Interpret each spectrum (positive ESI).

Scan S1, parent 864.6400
strong (>30%): 541.542 540.536 523.528 522.523 [C34H68NO2+]
medium (5-30%): 542.538 524.534 [C34H70NO2+] 504.515 302.305 284.294 [C18H38NO+] 256.262 [C16H34NO+]
weak (<5%): 285.299 266.282
Result: A weak lead: Hex2Cer 34:0;O2, C46H89NO13, [M+H]+. Retention time: 10.3 min.

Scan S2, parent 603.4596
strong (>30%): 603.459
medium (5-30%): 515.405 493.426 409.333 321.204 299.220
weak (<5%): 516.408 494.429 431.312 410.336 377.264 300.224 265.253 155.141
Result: Ion formula C35H64NaO6+; adduct and structure open. Retention time: 11.8 min.

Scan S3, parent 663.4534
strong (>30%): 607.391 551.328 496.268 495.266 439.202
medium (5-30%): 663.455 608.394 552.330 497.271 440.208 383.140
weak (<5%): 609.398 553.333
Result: Ion formula C42H64O4P+; adduct and structure open. Retention time: 11.8 min.

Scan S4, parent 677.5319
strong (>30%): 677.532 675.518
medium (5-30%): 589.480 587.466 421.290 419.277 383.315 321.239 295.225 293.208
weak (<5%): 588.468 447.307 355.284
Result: Candidate ion formulas, none certain: C41H73O7+ (score 0.17, explains 70%). Retention time: 11.6 min.

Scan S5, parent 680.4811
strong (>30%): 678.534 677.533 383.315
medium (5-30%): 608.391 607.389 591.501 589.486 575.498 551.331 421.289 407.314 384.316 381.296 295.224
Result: Best ion formula, uncertain: C42H67NO4P+. This scan alone may not settle the call. Some main peaks are unassigned, so the spectrum may be mixed. Retention time: 11.8 min.

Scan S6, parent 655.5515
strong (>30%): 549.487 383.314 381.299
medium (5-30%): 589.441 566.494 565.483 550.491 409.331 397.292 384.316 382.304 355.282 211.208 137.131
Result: Small ions: 137.131 C10H17+. Retention time: 11.6 min.

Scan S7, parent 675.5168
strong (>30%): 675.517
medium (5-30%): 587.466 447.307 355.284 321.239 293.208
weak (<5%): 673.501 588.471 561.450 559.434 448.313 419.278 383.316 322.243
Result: Unknown. Retention time: 11.6 min.

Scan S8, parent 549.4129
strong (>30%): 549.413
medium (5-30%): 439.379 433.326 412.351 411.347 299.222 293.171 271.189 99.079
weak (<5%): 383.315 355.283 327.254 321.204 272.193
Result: No confident match or formula. Retention time: 11.2 min.

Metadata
Source given for the study: food metagenome
Acquired on: maXis
Sample: material: shamrock farms half and half; method: dilution 1x
Title: GFOP - subsets - Qemistree
Tags: food, global foodomics
